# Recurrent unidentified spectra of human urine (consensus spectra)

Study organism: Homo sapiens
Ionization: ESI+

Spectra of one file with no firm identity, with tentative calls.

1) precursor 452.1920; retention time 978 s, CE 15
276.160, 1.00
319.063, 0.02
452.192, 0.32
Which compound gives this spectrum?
Ion formula probably C22H30NO9+.
Fragment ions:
- 452.192: C22H30NO9+ (precursor)
- 276.160: C16H22NO3+

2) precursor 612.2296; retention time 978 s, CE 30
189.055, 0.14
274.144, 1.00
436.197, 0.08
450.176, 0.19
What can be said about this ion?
C28H38NO14+; most likely C28H37NO14 as [M+H]+. No structure assigned.
Fragment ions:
- 450.176: C22H28NO9+
- 436.197: C22H30NO8+
- 274.144: C16H20NO3+
- 189.055: C11H9O3+

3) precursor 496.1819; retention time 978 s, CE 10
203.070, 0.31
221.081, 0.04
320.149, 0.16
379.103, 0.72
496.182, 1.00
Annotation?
Ion formula probably C23H30NO11+.
Fragment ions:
- 496.182: C23H30NO11+ (precursor)
- 379.103: C18H19O9+
- 320.149: C17H22NO5+
- 221.081: C12H13O4+
- 203.070: C12H11O3+

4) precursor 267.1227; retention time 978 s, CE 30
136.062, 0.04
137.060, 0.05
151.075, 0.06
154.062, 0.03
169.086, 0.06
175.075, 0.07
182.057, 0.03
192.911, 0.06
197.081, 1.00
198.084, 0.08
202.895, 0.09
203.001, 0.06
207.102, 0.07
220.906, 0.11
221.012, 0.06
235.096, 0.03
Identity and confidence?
C14H19O5+; most likely C14H18O5 as [M+H]+. No structure assigned.
Fragment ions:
- 207.102: C12H15O3+ loss of C2H4O2
- 197.081: C10H13O4+ loss of C4H6O
- 175.075: C11H11O2+ loss of C3H8O3
- 169.086: C9H13O3+ loss of C5H6O2
- 151.075: C9H11O2+
- 137.060: C8H9O2+

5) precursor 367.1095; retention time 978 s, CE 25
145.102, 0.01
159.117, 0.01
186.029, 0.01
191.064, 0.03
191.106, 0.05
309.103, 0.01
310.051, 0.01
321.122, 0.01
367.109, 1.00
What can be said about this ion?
Fragments with one fitting formula: 159.117 C12H15+, 145.102 C11H13+.

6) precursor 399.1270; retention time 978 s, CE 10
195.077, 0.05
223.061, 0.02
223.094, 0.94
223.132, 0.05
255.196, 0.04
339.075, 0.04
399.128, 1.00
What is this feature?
C16H24NaO10+; most likely C16H24O10 as [M+Na]+. No structure assigned.
Fragment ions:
- 399.128: C16H24NaO10+ (precursor)
- 223.132: C11H20NaO3+
- 223.094: C10H16NaO4+

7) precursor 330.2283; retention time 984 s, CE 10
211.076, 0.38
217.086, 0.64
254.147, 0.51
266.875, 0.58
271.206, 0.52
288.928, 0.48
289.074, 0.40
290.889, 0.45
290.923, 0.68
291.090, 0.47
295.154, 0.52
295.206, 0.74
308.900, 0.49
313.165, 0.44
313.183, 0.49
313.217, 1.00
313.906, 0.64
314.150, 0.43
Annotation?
Composition C17H32NO5+; not identified further. A better scan would help confirm this. Much of the strong signal is not assigned to this ion.

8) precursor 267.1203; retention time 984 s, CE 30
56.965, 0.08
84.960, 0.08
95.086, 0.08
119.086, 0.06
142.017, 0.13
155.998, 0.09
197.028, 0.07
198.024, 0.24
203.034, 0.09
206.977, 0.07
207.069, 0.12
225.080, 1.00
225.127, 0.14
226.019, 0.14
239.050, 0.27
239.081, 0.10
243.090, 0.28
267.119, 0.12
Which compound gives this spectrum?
Fragments with one fitting formula: 95.086 C7H11+.
